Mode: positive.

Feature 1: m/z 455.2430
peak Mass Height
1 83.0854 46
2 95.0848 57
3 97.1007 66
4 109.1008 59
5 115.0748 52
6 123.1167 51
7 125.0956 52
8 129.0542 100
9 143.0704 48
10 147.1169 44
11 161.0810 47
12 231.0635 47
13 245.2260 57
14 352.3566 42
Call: Ion formula probably C27H35O6+. Confidence 0.59. Retention time: 10.4 min.
Assigned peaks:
- 83.0854 C6H11+
- 95.0848 C7H11+
- 97.1007 C7H13+
- 109.1008 C8H13+
- 115.0748 C6H11O2+
- 123.1167 C9H15+
- 125.0956 C8H13O+
- 129.0542 C6H9O3+
- 143.0704 C7H11O3+
- 147.1169 C11H15+
- 161.0810 C7H13O4+
- 231.0635 C13H11O4+
- 245.2260 C18H29+

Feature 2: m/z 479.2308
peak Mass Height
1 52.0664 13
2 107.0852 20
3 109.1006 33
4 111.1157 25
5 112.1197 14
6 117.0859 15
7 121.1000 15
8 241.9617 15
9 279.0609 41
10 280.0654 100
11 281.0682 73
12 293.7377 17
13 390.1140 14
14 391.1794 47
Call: Ion formula probably C27H34NaO6+. What was isolated is the M+2 isotope of that ion. Retention time: 10.4 min.

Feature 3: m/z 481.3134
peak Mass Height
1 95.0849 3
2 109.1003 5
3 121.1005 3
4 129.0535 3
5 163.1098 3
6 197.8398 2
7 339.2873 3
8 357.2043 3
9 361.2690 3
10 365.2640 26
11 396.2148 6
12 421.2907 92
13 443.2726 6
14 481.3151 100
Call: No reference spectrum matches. No formula scored well. Mass differences fit C2H4O2 to 421.2907. Fragments with one fitting formula: 109.1003 C8H13+. Retention time: 10.6 min.

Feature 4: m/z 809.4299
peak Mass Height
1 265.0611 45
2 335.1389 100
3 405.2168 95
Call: Likely formula C23H33O4P ([2M+H]+, ion C46H67O8P2+). Likely class: Organic phosphoric acids and derivatives. Another ion of the same compound would help confirm this. Confidence 0.80. Retention time: 10.6 min.
Assigned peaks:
- 265.0611 C13H14O4P+
- 335.1389 C18H24O4P+
- 405.2168 C23H34O4P+

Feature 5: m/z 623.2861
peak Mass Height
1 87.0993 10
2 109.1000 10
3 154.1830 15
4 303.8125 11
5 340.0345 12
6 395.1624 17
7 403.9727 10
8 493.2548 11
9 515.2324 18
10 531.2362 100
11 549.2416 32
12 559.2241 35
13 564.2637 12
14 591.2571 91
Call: Ion formula probably C36H39N4O6+. Likely class: Tetrapyrroles and derivatives. Confidence 0.84. Retention time: 10.8 min.
Assigned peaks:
- 109.1000 C8H13+
- 395.1624 C27H23O3+
- 493.2548 C28H35N3O5+•
- 515.2324 C34H31N2O3+ loss of C2H8N2O3
- 531.2362 C33H31N4O3+ loss of C3H8O3
- 591.2571 C35H35N4O5+ loss of CH4O
Possible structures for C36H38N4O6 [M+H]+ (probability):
- C=Cc1c2[nH]c(c1C)C=C1NC(=C3c4[nH]c(c(C)c4C(=O)C3C(=O)OC)C=c3[nH]c(c(C=O)c3CC)=C2)C(CCC(=O)OC)C1C 19%
- COC(=O)CCC1=C(C)C2=NC1=CC1=NC(=CC3=NC(=Cc4[nH]c(c(=C(C)O)c4C)=C2)C(C(C)=O)=C3C)C(C)=C1CCC(=O)OC 10%
- COC(=O)CCC1=C(C)c2cc3[nH]c(cc4[nH]c(cc5nc(cc1n2)C(CCC(=O)OC)=C5C)c(C1CO1)c4C)c(C1CO1)c3C 4%
- none of these 67%

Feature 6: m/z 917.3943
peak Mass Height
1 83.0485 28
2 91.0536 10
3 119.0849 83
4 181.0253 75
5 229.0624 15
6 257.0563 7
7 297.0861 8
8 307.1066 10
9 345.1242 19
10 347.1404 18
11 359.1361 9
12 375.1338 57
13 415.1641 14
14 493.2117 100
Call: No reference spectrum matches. No formula scored well. Fragments with one fitting formula: 119.0849 C9H11+, 91.0536 C7H7+, 83.0485 C5H7O+. Retention time: 10.9 min.

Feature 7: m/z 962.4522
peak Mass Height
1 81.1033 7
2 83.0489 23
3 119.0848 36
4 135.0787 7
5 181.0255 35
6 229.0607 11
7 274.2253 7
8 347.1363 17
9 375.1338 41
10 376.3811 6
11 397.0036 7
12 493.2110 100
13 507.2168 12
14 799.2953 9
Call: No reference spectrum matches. No formula scored well. Fragments with one fitting formula: 119.0848 C9H11+, 83.0489 C5H7O+. Retention time: 10.9 min.

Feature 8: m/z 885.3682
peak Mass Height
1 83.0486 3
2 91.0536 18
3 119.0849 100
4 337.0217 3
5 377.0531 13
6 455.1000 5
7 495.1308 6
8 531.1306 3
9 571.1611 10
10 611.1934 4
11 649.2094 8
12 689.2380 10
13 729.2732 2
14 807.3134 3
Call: Tentatively CC(C)(c1ccccc1)c1ccc(OP2(=O)OCC3(CO2)COP(=O)(Oc2ccc(C(C)(C)c4ccccc4)cc2C(C)(C)c2ccccc2)OC3)c(C(C)(C)c2ccccc2)c1 (C53H58O8P2, [M+H]+). Confidence 0.58. Retention time: 11.0 min.
Assigned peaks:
- 91.0536 C7H7+
- 119.0849 C9H11+
- 377.0531 C14H19O8P2+
- 455.1000 C20H25O8P2+
- 495.1308 C23H29O8P2+
- 571.1611 C29H33O8P2+
- 689.2380 C38H43O8P2+ loss of C15H16
Possible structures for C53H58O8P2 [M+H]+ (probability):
- CC(C)(c1ccccc1)c1ccc(OP2(=O)OCC3(CO2)COP(=O)(Oc2ccc(C(C)(C)c4ccccc4)cc2C(C)(C)c2ccccc2)OC3)c(C(C)(C)c2ccccc2)c1 58%
- none of these 42%

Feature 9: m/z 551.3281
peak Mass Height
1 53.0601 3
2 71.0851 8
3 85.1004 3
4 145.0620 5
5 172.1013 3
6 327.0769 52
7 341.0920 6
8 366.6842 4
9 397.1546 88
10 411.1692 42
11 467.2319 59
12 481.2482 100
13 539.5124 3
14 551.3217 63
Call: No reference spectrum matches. Candidate ion formulas, none certain: C34H48O4P+ (73% of fragment height). Under C34H48O4P+: fragments: 481.2482 C29H38O4P+, 467.2319 C28H36O4P+, 411.1692 C24H28O4P+, 397.1546 C23H26O4P+, 341.0920 C19H18O4P+, 327.0769 C18H16O4P+, 71.0851 C5H11+. Retention time: 11.9 min.

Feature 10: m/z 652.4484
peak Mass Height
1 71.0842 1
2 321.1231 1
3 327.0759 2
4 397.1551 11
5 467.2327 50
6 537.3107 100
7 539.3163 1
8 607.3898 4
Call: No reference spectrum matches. Candidate ion formulas, none certain: C40H63NO4P+ (92% of fragment height). Retention time: 13.1 min.

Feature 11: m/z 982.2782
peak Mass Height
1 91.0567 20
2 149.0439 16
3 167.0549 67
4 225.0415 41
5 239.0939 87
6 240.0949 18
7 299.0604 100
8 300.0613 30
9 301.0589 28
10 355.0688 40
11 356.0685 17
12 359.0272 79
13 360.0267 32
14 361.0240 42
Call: Reads as siloxane background ion. Confidence 0.95. Retention time: 13.9 min.

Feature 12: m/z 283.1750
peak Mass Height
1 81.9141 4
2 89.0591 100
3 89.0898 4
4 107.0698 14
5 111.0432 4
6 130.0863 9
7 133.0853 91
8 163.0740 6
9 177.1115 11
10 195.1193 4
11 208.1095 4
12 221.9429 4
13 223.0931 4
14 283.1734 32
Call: Tentatively Hexaethylene glycol, OCCOCCOCCOCCOCCOCCO (C12H26O7, [M+H]+). Likely class: Organooxygen compounds. Confidence 0.68. Retention time: 14.2 min.
Assigned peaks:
- 89.0591 C4H9O2+ loss of C8H18O5
- 107.0698 C4H11O3+ loss of C8H16O4
- 111.0432 C6H7O2+ loss of C6H20O5
- 133.0853 C6H13O3+ loss of C6H14O4
- 177.1115 C8H17O4+ loss of C4H10O3
- 283.1734 precursor
Possible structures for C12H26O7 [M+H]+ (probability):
- Hexaethylene glycol, OCCOCCOCCOCCOCCOCCO 68%
- none of these 32%

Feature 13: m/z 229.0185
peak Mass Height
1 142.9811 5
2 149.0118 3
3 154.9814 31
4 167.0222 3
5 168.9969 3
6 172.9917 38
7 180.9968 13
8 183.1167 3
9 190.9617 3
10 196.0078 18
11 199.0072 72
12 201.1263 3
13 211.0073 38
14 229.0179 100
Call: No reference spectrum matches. Candidate ion formulas, none certain: C11H11Cl2O+ (37% of fragment height). Mass differences fit H2O to 211.0073, CH2O to 199.0072. Retention time: 14.9 min.

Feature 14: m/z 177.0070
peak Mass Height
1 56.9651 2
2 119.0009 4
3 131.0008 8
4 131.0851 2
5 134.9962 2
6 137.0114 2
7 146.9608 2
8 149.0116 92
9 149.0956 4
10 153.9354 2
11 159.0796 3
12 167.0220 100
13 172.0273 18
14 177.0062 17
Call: Reads as metal adduct ion. Confidence 0.89. Retention time: 15.0 min.

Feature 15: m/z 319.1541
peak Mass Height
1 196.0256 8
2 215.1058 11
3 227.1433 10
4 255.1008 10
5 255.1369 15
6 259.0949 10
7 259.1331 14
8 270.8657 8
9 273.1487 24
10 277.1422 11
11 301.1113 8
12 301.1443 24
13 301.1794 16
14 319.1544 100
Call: The ion is C18H23O5+. Retention time: 15.9 min.

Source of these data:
Source given for the study: environmental samples
Acquired on: LTQ Orbitrap Elite
Material: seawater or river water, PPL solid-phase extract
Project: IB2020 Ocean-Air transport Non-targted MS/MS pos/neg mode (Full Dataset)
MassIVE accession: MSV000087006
